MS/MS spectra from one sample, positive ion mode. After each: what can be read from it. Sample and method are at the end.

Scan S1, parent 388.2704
55.0548: 38 = C4H7+ | 59.0496: 39 = C3H7O+ | 59.0609: 36 | 81.0701: 48 = C6H9+ | 83.0494: 55 = C5H7O+ | 83.0857: 100 = C6H11+ | 89.0598: 39 = C4H9O2+ | 93.0699: 50 = C7H9+ | 95.0491: 41 = C6H7O+ | 95.0857: 73 = C7H11+ |
97.0647: 39 = C6H9O+ | 99.0443: 77 = C5H7O2+ | 107.0855: 66 = C8H11+ | 109.0648: 44 = C7H9O+ | 111.0805: 78 = C7H11O+ | 119.0858: 36 = C9H11+ | 121.1012: 44 = C9H13+ | 123.0806: 58 = C8H11O+ | 125.0963: 88 = C8H13O+ | 127.0754: 39 = C7H11O2+ |
135.0806: 35 = C9H11O+ | 137.0598: 49 = C8H9O2+ | 139.0753: 36 = C8H11O2+ | 143.1071: 39 = C8H15O2+ | 149.0964: 37 = C10H13O+ | 153.0913: 50 = C9H13O2+ | 157.0862: 38 = C8H13O3+ | 165.0912: 34 = C10H13O2+ | 167.0703: 46 = C9H11O3+ | 167.1070: 42 = C10H15O2+ |
175.0966: 72 = C8H15O4+ | 183.1015: 40 = C10H15O3+ | 289.1801: 40 = C18H25O3+ (loss of C2H13NO3) | 307.1897: 77 = C18H27O4+ (loss of C2H11NO2) | 325.2028: 50 = C18H29O5+ (loss of C2H9NO) | 337.1071: 37
Ion formula probably C20H38NO6+. This ion alone may not settle the call. Elutes at 164 s.

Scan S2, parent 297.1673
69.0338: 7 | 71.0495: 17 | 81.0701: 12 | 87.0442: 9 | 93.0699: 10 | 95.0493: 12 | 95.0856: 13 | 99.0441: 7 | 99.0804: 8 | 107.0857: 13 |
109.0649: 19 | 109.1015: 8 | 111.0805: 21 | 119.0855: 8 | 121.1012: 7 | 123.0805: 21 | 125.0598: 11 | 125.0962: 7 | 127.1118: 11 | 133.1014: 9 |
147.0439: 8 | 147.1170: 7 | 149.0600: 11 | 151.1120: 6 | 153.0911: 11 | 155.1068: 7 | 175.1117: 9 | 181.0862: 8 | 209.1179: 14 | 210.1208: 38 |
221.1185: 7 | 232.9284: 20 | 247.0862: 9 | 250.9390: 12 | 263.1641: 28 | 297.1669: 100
By mass alone: 147.1170 C11H15+, 133.1014 C10H13+, 121.1012 C9H13+, 119.0855 C9H11+, 109.1015 C8H13+, 107.0857 C8H11+, 95.0856 C7H11+, 93.0699 C7H9+, 87.0442 C4H7O2+, 81.0701 C6H9+, 71.0495 C4H7O+, 69.0338 C4H5O+. Elutes at 165 s.

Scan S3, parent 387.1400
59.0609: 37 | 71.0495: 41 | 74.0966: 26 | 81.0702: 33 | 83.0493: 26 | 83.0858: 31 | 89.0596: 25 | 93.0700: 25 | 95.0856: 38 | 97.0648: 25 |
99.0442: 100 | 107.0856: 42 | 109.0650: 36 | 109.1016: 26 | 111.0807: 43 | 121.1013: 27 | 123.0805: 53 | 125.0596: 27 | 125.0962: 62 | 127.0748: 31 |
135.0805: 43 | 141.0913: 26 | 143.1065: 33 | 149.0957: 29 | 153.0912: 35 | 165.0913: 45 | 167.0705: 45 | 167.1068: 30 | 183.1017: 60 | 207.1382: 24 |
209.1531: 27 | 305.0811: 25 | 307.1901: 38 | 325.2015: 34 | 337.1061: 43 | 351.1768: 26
Ranked ion formulas (unconfirmed): C16H23N2O9+ (86% of fragment height). By mass alone: 121.1013 C9H13+, 109.1016 C8H13+, 107.0856 C8H11+, 95.0856 C7H11+, 93.0700 C7H9+, 89.0596 C4H9O2+, 83.0858 C6H11+, 81.0702 C6H9+, 74.0966 C4H12N+, 71.0495 C4H7O+, 59.0609 C2H7N2+. Commonly read as 89.0596 (polyethylene glycol unit), though other structures fit. Elutes at 164 s.

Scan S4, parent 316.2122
71.0495: 8 = C4H7O+ | 74.0604: 3 | 81.0701: 7 = C6H9+ | 93.0700: 4 = C7H9+ | 95.0491: 5 = C6H7O+ | 95.0854: 5 = C7H11+ | 99.0441: 11 = C5H7O2+ | 105.0336: 24 = C7H5O+ | 107.0856: 5 = C8H11+ | 109.0646: 4 |
109.1015: 4 = C8H13+ | 119.0852: 3 | 121.1012: 4 | 125.0960: 5 = C8H13O+ (loss of C8H17NO4) | 127.1118: 23 = C8H15O+ (loss of C8H15NO4) | 133.1013: 4 = C10H13+ (loss of C6H17NO5) | 135.0807: 5 = C9H11O+ (loss of C7H19NO4) | 149.0599: 100 = C9H9O2+ (loss of C7H21NO3) | 150.0633: 16 | 151.1116: 4 = C10H15O+ (loss of C6H15NO4) |
155.1068: 22 = C9H15O2+ (loss of C7H15NO3) | 159.0807: 3 | 177.0913: 9 | 183.1015: 10 = C10H15O3+ (loss of C6H15NO2) | 195.1016: 18 | 211.0757: 10 | 217.1594: 3 | 221.1537: 8 = C14H21O2+ (loss of C2H9NO3) | 235.1692: 4 = C15H23O2+ (loss of CH7NO3) | 245.1536: 11 = C16H21O2+ (loss of H9NO3) |
253.1789: 3 | 263.1642: 20 = C16H23O3+ (loss of 2 H2O + NH3) | 264.1679: 5 | 281.1745: 51 = C16H25O4+ (loss of H2O + NH3) | 282.1780: 11 | 299.1259: 4
C16H30NO5+; most likely C16H26O5 as [M+NH4]+. No structure assigned. Elutes at 167 s.

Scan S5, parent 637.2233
69.0338: 25 = C4H5O+ | 71.0493: 7 = C4H7O+ | 81.0699: 5 = C6H9+ | 89.0599: 13 = C4H9O2+ | 93.0700: 5 = C7H9+ | 123.8765: 6 | 129.8590: 5 | 140.0674: 5 | 143.0387: 5 | 159.0419: 6 = C8H8NaO2+ |
184.0733: 8 = C9H12O4+• | 201.1269: 9 = C14H17O+ | 217.0811: 9 | 315.0339: 6 | 425.1198: 8 = C21H22NaO8+ | 440.1430: 53 = C22H25NaO8+• | 441.1467: 10 | 465.1443: 7 | 493.9639: 6 | 637.2246: 100 = C32H38NaO12+ (precursor)
Tentatively COc1ccc(C(O)C(CO)Oc2c(OC)cc(C3OCC4C(c5cc(OC)c(O)c(OC)c5)OCC34)cc2OC)cc1O or a related isomer (C32H38O12, [M+Na]+). Elutes at 166 s.
Chance of each structure for C32H38O12 [M+Na]+: buddlenol C, COc1cc(C(O)C(CO)Oc2c(OC)cc(C3OCC4C(c5cc(OC)c(O)c(OC)c5)OCC34)cc2OC)ccc1O: 0.18; COc1ccc(C(O)C(CO)Oc2c(OC)cc(C3OCC4C(c5cc(OC)c(O)c(OC)c5)OCC34)cc2OC)cc1O: 0.03; other: 0.79

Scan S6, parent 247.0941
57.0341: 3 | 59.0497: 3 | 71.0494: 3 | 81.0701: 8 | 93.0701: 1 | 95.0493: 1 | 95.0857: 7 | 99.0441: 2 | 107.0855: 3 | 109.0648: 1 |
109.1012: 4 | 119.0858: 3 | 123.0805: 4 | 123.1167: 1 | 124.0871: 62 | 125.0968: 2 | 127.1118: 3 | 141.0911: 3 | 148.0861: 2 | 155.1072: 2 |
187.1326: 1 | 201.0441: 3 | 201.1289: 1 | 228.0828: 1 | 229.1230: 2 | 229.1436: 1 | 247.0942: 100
Ion formula probably C12H16NaO4+. Elutes at 166 s.

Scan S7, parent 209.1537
69.0703: 12 = C5H9+ (loss of C8H12O2) | 71.0495: 39 = C4H7O+ (loss of C9H14O) | 81.0701: 9 = C6H9+ (loss of C7H12O2) | 84.9599: 100 | 85.0649: 6 = C5H9O+ (loss of C8H12O) | 93.0700: 14 = C7H9+ (loss of C6H12O2) | 95.0856: 10 = C7H11+ (loss of C6H10O2) | 99.0441: 11 = C5H7O2+ (loss of C8H14) | 99.0805: 10 = C6H11O+ (loss of C7H10O) | 102.9703: 19 |
105.0699: 8 = C8H9+ (loss of C5H12O2) | 106.0415: 7 | 107.0856: 14 = C8H11+ (loss of C5H10O2) | 109.1013: 11 = C8H13+ (loss of C5H8O2) | 119.0856: 9 = C9H11+ (loss of C4H10O2) | 120.9809: 6 | 121.0649: 10 = C8H9O+ (loss of C5H12O) | 121.1012: 12 = C9H13+ (loss of C4H8O2) | 123.0805: 8 = C8H11O+ (loss of C5H10O) | 123.1169: 19 = C9H15+ (loss of C4H6O2) |
125.9863: 23 | 131.0857: 7 = C10H11+ (loss of C3H10O2) | 133.1012: 24 = C10H13+ (loss of C3H8O2) | 136.0463: 6 | 139.1118: 52 = C9H15O+ (loss of C4H6O) | 143.9969: 42 | 145.0516: 8 | 149.0599: 14 | 149.1327: 7 = C11H17+ (loss of C2H4O2) | 150.0661: 6 |
151.1119: 16 = C10H15O+ (loss of C3H6O) | 153.0911: 8 = C9H13O2+ (loss of C4H8) | 163.1482: 10 = C12H19+ (loss of CH2O2) | 173.1327: 12 = C13H17+ (loss of 2 H2O) | 191.1431: 11 = C13H19O+ (loss of H2O) | 209.1537: 39 = C13H21O2+ (precursor)
C13H21O2+; most likely C13H20O2 as [M+H]+. No structure assigned. Elutes at 165 s.

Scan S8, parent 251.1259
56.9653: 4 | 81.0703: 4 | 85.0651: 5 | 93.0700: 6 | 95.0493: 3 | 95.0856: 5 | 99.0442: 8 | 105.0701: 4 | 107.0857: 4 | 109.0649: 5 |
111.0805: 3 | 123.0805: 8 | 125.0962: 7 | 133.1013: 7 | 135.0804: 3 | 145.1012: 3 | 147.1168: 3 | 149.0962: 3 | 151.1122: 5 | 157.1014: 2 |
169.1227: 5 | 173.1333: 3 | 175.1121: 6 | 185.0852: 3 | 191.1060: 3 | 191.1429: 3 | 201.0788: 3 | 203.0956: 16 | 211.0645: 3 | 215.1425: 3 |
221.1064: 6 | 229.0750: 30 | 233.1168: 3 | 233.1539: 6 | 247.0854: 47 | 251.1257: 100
C12H20NaO4+; most likely C12H20O4 as [M+Na]+. No structure assigned. Elutes at 167 s.

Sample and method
Organism: Homo sapiens
Instrument: Q Exactive
Material: oral cavity swab
Method: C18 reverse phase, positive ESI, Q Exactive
Time: day 7
Extract: ethanol-water (9:1)
Tags: SEED, untargeted metabolomics, fecal
